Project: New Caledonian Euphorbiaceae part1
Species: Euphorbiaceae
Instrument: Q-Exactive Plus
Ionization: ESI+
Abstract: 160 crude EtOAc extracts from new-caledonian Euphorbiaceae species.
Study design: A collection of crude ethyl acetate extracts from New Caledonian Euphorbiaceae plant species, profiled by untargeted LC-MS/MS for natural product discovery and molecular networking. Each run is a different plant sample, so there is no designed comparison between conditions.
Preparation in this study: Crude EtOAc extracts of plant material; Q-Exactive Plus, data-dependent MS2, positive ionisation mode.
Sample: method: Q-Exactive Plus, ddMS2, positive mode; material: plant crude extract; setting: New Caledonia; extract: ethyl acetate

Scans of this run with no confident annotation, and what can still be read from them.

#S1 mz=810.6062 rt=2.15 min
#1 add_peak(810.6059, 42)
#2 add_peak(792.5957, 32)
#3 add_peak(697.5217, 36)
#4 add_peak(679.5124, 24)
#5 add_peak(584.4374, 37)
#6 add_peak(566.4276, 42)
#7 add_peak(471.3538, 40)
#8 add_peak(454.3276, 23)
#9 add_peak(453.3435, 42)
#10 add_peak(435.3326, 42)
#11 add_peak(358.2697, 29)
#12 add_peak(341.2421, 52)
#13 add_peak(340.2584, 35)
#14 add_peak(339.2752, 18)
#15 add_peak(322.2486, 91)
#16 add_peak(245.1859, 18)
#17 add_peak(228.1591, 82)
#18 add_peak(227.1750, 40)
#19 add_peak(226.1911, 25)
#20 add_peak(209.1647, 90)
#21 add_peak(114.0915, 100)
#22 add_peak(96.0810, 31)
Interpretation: Fragments with one fitting formula: 114.0915 C6H12NO+, 96.0810 C6H10N+.

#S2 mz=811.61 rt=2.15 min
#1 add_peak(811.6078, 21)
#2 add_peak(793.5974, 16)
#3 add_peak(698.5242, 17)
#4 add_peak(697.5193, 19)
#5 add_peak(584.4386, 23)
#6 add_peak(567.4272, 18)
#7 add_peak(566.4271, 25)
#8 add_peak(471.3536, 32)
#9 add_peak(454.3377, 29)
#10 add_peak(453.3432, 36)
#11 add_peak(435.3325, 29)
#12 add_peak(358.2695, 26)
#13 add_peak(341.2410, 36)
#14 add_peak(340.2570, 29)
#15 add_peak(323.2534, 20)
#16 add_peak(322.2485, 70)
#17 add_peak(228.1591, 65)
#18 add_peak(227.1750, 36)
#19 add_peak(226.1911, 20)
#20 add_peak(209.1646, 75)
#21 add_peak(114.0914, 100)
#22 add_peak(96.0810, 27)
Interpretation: C42H80N7O8+; most likely C42H79N7O8 as [M+H]+. No structure assigned. What was isolated is the M+1 isotope of that ion. (p = 0.71)

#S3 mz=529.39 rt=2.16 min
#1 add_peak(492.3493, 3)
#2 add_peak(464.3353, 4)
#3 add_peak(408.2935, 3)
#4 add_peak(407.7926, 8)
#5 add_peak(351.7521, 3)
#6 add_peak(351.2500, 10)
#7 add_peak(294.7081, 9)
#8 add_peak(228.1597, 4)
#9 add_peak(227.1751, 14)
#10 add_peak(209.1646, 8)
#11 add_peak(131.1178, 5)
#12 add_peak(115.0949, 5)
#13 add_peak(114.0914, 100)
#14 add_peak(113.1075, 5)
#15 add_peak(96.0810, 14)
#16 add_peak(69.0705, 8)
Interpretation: Fragments with one fitting formula: 131.1178 C6H15N2O+, 114.0914 C6H12NO+, 96.0810 C6H10N+, 69.0705 C5H9+.

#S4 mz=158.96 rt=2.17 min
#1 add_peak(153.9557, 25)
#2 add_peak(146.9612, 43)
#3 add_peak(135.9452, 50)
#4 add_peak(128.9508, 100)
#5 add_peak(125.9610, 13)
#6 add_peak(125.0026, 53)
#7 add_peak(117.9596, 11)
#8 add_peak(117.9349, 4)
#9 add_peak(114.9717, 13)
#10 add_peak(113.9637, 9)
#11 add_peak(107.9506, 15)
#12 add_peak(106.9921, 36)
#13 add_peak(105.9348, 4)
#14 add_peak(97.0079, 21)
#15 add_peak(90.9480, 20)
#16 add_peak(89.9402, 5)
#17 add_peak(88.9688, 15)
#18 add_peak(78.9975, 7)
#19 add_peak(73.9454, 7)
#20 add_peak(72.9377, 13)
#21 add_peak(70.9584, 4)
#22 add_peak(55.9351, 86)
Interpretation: Reads as inorganic or metal-containing ion. (p = 0.80)

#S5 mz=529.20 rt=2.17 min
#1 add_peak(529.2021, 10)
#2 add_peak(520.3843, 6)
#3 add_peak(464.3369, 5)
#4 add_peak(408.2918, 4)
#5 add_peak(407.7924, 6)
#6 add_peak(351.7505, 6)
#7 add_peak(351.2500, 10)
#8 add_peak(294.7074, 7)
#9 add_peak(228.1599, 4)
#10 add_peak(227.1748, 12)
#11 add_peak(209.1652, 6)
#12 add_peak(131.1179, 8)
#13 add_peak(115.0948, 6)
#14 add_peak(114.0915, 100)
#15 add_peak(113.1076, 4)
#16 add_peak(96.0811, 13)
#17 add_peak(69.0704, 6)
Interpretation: Fragments with one fitting formula: 131.1179 C6H15N2O+, 114.0915 C6H12NO+, 96.0811 C6H10N+, 69.0704 C5H9+.

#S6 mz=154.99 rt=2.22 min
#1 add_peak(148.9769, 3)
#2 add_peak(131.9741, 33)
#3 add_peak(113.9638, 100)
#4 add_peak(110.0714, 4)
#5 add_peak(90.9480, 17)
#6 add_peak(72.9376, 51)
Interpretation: Reads as inorganic or metal-containing ion. (p = 0.80)

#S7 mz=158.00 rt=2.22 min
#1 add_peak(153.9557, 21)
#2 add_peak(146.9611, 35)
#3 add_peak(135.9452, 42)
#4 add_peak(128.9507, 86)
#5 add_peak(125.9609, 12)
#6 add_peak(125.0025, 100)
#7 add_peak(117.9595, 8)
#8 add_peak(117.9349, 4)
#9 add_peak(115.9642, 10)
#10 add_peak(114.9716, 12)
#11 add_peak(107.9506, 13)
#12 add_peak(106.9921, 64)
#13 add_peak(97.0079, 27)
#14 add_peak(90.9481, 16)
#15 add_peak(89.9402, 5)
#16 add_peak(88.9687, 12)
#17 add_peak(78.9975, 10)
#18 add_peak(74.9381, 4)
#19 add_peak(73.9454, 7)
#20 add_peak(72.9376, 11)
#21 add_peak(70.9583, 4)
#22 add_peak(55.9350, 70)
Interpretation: Reads as inorganic or metal-containing ion. (p = 0.80)

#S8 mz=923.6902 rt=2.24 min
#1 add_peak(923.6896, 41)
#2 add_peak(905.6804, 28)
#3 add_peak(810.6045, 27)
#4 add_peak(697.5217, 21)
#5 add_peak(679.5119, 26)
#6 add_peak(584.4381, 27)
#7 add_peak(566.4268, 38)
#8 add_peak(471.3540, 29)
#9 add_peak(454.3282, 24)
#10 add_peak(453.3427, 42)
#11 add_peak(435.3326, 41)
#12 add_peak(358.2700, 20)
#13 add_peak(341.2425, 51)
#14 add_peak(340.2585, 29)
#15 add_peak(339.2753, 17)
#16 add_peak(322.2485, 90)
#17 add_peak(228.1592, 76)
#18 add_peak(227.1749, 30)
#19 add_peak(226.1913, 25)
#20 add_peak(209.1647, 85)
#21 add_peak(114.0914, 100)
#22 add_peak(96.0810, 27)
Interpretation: Fragments with one fitting formula: 114.0914 C6H12NO+, 96.0810 C6H10N+.

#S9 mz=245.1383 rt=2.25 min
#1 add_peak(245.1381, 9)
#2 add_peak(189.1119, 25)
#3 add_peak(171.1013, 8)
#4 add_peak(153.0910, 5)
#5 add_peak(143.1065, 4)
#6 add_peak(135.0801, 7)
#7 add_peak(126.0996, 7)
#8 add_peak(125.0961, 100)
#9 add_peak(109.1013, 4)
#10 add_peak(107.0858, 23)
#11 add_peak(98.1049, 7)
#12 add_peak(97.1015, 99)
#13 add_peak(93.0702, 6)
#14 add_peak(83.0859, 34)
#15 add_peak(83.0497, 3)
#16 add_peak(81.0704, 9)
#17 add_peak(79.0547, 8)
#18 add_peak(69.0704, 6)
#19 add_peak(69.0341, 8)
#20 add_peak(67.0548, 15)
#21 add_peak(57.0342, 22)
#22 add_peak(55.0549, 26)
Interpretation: Fragments with one fitting formula: 125.0961 C8H13O+, 107.0858 C8H11+, 97.1015 C7H13+, 93.0702 C7H9+, 83.0859 C6H11+, 81.0704 C6H9+, 79.0547 C6H7+, 69.0704 C5H9+, 69.0341 C4H5O+, 67.0548 C5H7+.

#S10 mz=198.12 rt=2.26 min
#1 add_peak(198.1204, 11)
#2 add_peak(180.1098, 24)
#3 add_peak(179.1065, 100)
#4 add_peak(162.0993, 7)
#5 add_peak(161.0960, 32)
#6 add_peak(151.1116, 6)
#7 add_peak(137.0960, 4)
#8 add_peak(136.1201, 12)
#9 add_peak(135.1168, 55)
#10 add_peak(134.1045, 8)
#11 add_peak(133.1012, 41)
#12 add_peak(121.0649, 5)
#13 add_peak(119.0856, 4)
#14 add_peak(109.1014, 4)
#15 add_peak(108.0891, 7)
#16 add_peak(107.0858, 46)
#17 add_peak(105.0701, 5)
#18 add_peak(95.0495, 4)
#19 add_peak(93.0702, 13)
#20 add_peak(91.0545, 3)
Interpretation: Likely Loliolide, CC1(C)CC(O)CC2(C)OC(=O)C=C12 (C11H16O3, [M+H]+). Class: Benzofurans. What was isolated is the M+1 isotope of that ion. (p = 0.79)

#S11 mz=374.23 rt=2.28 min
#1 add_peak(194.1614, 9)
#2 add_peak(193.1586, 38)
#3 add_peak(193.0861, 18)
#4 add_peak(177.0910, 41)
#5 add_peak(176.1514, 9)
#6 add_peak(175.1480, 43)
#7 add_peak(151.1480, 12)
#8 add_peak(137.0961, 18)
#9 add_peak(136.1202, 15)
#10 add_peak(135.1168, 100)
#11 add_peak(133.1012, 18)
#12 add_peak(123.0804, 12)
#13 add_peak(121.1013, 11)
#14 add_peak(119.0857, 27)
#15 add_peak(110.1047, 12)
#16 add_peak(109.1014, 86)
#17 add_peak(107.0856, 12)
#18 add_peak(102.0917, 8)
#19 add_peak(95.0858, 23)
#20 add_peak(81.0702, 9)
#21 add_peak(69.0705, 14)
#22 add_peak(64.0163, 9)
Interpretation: Fragments with one fitting formula: 151.1480 C11H19+, 137.0961 C9H13O+, 135.1168 C10H15+, 133.1012 C10H13+, 123.0804 C8H11O+, 119.0857 C9H11+, 109.1014 C8H13+, 107.0856 C8H11+, 102.0917 C5H12NO+, 95.0858 C7H11+, 81.0702 C6H9+, 69.0705 C5H9+.

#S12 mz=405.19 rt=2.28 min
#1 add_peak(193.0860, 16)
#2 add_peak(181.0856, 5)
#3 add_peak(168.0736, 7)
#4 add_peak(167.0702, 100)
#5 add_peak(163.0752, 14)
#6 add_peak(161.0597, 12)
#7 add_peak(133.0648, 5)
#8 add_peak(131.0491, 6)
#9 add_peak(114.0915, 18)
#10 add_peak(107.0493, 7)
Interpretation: Fragments with one fitting formula: 114.0915 C6H12NO+, 107.0493 C7H7O+.

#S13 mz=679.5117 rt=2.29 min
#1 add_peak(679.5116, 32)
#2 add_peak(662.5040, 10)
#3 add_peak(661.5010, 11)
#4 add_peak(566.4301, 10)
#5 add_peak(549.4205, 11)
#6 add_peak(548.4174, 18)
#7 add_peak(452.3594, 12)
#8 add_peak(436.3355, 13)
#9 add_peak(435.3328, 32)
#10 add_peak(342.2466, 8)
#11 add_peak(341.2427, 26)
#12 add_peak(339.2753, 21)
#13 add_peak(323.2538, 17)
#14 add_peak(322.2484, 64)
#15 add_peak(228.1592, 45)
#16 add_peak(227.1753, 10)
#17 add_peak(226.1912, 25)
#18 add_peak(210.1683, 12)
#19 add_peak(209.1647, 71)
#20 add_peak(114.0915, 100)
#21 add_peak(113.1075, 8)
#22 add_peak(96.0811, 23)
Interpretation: Fragments with one fitting formula: 114.0915 C6H12NO+, 113.1075 C6H13N2+, 96.0811 C6H10N+.

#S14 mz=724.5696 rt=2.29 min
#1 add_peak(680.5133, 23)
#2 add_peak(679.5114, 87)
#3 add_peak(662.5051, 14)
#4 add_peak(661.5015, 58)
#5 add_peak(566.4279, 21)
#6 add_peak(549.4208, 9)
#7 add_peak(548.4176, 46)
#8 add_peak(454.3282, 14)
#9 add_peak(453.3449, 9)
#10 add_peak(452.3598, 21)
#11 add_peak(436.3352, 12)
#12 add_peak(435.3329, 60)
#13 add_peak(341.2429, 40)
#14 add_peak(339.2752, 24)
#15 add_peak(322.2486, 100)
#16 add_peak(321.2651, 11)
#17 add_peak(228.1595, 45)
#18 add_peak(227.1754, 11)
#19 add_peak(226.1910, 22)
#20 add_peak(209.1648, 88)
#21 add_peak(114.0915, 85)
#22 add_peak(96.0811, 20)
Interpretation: Fragments with one fitting formula: 114.0915 C6H12NO+, 96.0811 C6H10N+.

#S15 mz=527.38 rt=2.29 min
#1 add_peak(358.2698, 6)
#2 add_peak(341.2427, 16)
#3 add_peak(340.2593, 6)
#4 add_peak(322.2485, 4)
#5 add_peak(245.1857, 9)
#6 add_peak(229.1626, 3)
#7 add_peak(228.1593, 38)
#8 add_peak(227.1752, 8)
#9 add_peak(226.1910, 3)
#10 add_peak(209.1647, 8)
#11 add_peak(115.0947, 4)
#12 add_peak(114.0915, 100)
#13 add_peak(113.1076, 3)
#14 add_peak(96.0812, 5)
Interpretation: Fragments with one fitting formula: 114.0915 C6H12NO+, 96.0812 C6H10N+.

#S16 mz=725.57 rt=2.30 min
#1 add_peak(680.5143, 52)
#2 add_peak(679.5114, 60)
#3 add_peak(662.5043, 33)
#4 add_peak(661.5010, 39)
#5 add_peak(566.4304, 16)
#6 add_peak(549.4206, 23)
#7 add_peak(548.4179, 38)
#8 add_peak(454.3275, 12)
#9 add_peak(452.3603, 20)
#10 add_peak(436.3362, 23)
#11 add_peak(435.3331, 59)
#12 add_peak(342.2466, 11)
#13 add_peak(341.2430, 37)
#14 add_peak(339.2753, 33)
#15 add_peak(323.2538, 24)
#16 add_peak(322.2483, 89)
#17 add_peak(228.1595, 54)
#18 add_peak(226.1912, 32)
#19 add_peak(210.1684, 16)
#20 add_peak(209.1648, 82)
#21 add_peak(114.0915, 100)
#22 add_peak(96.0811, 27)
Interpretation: Fragments with one fitting formula: 114.0915 C6H12NO+, 96.0811 C6H10N+.

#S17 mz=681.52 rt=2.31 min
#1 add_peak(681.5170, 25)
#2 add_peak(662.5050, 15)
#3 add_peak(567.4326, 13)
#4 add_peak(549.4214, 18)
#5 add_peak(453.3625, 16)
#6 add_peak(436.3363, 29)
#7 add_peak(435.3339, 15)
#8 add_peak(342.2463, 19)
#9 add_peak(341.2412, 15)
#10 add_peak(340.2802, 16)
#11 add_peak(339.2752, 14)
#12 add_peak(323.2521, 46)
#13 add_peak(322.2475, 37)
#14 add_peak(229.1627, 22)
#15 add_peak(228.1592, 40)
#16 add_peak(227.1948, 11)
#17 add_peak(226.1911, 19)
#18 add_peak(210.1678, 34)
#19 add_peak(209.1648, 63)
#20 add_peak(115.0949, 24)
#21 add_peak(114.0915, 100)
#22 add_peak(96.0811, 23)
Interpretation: Fragments with one fitting formula: 114.0915 C6H12NO+, 96.0811 C6H10N+.

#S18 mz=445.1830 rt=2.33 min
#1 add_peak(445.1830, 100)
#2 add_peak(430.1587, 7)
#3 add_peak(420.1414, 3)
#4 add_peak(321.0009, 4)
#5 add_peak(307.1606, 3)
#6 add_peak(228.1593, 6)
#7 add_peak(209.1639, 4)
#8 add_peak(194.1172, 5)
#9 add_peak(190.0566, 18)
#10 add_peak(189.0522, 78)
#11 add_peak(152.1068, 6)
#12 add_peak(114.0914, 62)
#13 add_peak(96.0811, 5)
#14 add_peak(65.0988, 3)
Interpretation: Fragments with one fitting formula: 152.1068 C9H14NO+, 114.0914 C6H12NO+, 96.0811 C6H10N+.

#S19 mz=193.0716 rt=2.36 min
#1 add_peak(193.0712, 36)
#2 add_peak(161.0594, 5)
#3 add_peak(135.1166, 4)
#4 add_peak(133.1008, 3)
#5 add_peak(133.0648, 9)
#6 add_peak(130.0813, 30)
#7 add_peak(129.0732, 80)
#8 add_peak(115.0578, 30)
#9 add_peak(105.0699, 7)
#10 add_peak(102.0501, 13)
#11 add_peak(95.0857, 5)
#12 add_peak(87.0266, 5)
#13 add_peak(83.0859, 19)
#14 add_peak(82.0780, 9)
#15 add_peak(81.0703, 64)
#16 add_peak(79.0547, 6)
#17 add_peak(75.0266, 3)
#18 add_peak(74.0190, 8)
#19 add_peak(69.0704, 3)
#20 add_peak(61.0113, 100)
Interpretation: No annotation.

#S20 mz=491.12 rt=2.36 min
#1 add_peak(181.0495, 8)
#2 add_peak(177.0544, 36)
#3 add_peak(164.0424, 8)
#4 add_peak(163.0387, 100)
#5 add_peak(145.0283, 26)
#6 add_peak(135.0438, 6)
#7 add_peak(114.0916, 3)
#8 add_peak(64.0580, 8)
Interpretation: Unassigned.

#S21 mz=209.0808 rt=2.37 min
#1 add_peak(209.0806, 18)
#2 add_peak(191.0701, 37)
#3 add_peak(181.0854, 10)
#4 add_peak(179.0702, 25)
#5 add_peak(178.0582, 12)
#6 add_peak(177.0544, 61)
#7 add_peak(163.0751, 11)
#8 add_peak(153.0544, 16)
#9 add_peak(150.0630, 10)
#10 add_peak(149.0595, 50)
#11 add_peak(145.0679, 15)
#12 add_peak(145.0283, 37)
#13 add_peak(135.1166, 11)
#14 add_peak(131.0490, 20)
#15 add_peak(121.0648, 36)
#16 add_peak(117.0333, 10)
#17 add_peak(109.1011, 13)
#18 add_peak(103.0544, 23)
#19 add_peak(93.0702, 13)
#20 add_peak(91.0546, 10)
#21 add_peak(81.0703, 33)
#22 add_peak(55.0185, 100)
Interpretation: Fragments with one fitting formula: 153.0544 C8H9O3+, 121.0648 C8H9O+, 103.0544 C8H7+, 93.0702 C7H9+, 91.0546 C7H7+, 81.0703 C6H9+.

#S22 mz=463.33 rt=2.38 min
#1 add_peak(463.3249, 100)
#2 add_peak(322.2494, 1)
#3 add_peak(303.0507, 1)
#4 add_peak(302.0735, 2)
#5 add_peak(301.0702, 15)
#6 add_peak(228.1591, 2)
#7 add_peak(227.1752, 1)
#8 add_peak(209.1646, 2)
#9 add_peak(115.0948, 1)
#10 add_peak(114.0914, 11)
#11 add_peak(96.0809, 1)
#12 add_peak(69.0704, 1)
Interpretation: Fragments with one fitting formula: 114.0914 C6H12NO+, 96.0809 C6H10N+, 69.0704 C5H9+.
